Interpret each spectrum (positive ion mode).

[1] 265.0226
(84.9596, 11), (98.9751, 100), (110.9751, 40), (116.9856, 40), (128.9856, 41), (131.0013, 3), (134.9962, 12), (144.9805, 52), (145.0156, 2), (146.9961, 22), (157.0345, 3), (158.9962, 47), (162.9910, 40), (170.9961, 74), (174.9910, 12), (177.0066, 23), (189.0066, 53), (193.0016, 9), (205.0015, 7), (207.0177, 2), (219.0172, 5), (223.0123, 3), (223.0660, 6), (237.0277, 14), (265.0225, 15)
Likely calcium adduct ion: CaC7H13O8+. RT = 19 s

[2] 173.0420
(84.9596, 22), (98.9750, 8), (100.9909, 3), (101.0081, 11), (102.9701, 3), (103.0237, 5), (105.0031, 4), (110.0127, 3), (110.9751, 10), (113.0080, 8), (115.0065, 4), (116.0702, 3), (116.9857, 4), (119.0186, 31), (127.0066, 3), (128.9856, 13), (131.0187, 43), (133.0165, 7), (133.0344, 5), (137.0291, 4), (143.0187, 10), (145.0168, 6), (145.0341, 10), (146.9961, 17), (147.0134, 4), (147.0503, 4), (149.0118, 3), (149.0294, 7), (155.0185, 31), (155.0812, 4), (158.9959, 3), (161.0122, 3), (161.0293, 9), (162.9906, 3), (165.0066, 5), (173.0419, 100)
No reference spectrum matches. No formula scored well. RT = 19 s

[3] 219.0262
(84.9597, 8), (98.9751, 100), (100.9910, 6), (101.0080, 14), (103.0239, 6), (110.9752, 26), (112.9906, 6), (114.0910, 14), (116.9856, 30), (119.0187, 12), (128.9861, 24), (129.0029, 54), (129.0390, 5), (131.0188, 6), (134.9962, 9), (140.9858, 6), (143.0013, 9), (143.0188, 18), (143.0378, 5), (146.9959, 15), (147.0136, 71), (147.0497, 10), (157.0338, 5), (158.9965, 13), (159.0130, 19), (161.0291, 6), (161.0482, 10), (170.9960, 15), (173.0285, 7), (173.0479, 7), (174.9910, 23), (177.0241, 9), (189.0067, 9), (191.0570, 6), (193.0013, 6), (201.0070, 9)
Best ion formula, uncertain: C9H8NaO5+. Another ion of the same compound would help confirm this. Some main peaks are unassigned, so the spectrum may be mixed. RT = 20 s

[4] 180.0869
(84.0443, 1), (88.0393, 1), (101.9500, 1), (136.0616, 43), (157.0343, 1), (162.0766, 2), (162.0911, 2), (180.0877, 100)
Best ion formula, uncertain: C7H10N5O+. RT = 20 s.
Peaks: m/z 180.0877 C7H10N5O+ precursor | m/z 162.0766 C7H8N5+ | m/z 136.0616 C5H6N5+
Structure candidates for C7H9N5O [M+H]+, most likely first: 2-(6-aminopurin-9-yl)ethanol, Nc1ncnc2c1ncn2CCO (0.29) | 2-(6-imino-7H-purin-1-yl)ethanol, N=c1c2[nH]cnc2ncn1CCO (0.11) | none of these (0.60)

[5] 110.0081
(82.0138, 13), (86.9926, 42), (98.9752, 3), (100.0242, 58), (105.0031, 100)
Likely magnesium adduct ion: MgC3H4NO2+. RT = 21 s

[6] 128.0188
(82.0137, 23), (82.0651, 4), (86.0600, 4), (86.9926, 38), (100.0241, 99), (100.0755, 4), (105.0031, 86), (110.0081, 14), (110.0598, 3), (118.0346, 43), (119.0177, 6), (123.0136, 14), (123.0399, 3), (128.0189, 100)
Likely magnesium adduct ion: MgC3H6NO3+. RT = 21 s

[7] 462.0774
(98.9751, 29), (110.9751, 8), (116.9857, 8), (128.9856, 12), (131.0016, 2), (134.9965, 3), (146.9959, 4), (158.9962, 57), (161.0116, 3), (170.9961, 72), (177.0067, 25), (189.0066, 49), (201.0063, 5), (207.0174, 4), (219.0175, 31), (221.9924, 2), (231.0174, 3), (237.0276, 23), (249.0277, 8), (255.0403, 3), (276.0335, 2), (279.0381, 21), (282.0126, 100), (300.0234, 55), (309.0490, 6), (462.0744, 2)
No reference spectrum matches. No formula scored well. Mass differences fit C6H10O5 to 300.0234. RT = 22 s

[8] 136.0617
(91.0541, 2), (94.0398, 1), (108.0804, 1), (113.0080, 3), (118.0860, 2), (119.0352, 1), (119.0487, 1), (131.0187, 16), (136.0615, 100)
Ion formula C5H6N5+; adduct and structure open. RT = 22 s

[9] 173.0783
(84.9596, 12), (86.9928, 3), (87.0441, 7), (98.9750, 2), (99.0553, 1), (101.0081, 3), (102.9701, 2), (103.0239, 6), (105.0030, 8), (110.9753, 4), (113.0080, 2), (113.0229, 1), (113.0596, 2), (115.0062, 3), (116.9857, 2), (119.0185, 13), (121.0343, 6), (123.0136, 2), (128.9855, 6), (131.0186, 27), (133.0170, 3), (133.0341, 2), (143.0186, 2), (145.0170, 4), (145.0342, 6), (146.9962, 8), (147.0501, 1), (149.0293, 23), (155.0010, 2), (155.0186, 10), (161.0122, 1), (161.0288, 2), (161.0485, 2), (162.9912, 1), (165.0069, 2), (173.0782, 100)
Best ion formula, uncertain: C6H14NaO4+. Another ion of the same compound would help confirm this. RT = 22 s

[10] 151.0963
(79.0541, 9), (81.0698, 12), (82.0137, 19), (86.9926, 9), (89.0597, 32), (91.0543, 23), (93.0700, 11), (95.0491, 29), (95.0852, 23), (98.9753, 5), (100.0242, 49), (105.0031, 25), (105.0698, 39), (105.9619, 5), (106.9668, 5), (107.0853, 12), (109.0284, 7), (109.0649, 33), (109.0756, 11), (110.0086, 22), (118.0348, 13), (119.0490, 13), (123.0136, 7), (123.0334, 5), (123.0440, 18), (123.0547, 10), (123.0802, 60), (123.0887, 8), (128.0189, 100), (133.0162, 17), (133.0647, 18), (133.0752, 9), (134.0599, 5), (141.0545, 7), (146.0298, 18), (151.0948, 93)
Best ion formula, uncertain: C6H15O4+. Some main peaks are unassigned, so the spectrum may be mixed. RT = 25 s

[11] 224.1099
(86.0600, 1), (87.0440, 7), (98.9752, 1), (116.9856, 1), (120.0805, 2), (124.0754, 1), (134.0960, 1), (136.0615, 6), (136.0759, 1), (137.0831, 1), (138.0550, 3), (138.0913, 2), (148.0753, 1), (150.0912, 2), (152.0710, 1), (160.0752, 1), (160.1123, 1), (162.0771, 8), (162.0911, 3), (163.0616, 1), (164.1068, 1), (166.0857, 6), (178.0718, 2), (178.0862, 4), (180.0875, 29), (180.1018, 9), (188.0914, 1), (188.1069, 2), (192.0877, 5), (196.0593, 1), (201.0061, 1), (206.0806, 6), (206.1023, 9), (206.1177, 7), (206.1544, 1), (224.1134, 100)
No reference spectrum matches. No formula scored well. By mass alone: 150.0912 C9H12NO+, 138.0913 C8H12NO+, 120.0805 C8H10N+. RT = 25 s

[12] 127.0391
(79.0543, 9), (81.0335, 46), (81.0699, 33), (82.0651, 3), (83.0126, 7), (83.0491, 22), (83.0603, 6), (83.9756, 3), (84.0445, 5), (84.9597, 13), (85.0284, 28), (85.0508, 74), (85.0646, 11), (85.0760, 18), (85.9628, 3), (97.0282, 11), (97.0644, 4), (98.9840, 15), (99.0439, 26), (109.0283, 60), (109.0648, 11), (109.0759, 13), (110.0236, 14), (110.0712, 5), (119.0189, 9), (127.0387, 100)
Ion formula C6H7O3+; adduct and structure open. A better scan would help confirm this. RT = 25 s

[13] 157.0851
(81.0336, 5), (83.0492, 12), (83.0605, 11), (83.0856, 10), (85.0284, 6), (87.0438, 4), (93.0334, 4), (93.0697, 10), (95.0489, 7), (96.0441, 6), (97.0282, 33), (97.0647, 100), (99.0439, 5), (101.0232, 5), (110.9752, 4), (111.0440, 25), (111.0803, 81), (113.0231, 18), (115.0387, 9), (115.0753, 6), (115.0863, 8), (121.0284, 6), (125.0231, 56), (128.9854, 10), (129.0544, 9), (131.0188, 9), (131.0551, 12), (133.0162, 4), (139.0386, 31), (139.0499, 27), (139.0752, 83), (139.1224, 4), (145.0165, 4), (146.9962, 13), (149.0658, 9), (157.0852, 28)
C8H13O3+; most likely C8H12O3 as [M+H]+. No structure assigned. RT = 27 s.
Peaks: m/z 157.0852 C8H13O3+ precursor | m/z 139.0752 C8H11O2+ | m/z 129.0544 C6H9O3+ | m/z 115.0753 C6H11O2+ | m/z 115.0387 C5H7O3+ | m/z 113.0231 C5H5O3+ | m/z 111.0803 C7H11O+ | m/z 111.0440 C6H7O2+ | m/z 101.0232 C4H5O3+ | m/z 99.0439 C5H7O2+ | m/z 97.0647 C6H9O+ | m/z 97.0282 C5H5O2+ | m/z 95.0489 C6H7O+ | m/z 93.0697 C7H9+ | m/z 85.0284 C4H5O2+ | m/z 83.0856 C6H11+ | m/z 83.0492 C5H7O+ | m/z 81.0336 C5H5O+

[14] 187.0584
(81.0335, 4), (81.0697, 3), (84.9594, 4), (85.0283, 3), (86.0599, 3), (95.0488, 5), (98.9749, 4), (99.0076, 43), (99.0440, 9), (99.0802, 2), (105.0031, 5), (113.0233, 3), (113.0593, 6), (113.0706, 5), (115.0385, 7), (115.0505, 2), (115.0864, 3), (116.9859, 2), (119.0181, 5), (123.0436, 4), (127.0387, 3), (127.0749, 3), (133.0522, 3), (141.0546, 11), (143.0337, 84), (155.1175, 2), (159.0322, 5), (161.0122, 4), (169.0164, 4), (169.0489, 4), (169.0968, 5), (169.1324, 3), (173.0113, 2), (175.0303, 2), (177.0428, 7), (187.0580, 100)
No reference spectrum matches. Candidate ion formulas, none certain: C7H8N4NaO+ 0.09. By mass alone: 143.0337 C6H7O4+, 141.0546 C7H9O3+, 115.0385 C5H7O3+, 113.0706 C5H9N2O+, 113.0593 C6H9O2+, 99.0440 C5H7O2+, 99.0076 C4H3O3+, 95.0488 C6H7O+. RT = 27 s

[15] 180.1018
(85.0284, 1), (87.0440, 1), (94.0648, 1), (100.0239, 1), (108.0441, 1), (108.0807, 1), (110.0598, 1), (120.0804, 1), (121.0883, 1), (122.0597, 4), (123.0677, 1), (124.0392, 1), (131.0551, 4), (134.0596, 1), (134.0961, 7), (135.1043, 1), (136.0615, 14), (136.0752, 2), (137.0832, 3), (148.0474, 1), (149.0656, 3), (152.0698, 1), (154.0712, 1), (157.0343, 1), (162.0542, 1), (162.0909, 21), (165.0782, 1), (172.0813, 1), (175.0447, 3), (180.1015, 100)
C10H14NO2+; most likely C10H13NO2 as [M+H]+. No structure assigned. RT = 28 s.
Peaks: m/z 180.1015 C10H14NO2+ precursor | m/z 162.0909 C10H12NO+ | m/z 152.0698 C8H10NO2+ | m/z 137.0832 C8H11NO+• | m/z 136.0752 C8H10NO+ | m/z 134.0961 C9H12N+ | m/z 122.0597 C7H8NO+ | m/z 120.0804 C8H10N+ | m/z 94.0648 C6H8N+ | m/z 87.0440 C4H7O2+
Structure candidates for C10H13NO2 [M+H]+, most likely first: Maltoxazine, O=C1CCC2=C1N1CCCC1OC2 (0.06) | CC(O)=C1CC(=O)C2=C1CCCN2 (0.04) | none of these (0.90)

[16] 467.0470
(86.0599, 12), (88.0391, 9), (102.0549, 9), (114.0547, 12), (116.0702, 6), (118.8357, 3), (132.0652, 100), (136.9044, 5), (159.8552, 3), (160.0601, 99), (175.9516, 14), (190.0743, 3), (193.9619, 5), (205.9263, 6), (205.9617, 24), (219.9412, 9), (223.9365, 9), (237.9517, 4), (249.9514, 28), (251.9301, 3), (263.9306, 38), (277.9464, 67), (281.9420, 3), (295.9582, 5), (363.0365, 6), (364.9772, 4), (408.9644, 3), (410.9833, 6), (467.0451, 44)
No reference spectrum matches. No formula scored well. By mass alone: 132.0652 C5H10NO3+, 116.0702 C5H10NO2+, 114.0547 C5H8NO2+, 102.0549 C4H8NO2+, 88.0391 C3H6NO2+, 86.0599 C4H8NO+. RT = 28 s

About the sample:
Organism listed for the study: Homo sapiens
Acquired on: Q Exactive
Study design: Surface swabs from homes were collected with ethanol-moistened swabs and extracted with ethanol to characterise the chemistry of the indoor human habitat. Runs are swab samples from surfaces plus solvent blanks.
Setting: house
Extract: ethanol
Material: surface swab
Title: Homechem LCMS data
Keywords: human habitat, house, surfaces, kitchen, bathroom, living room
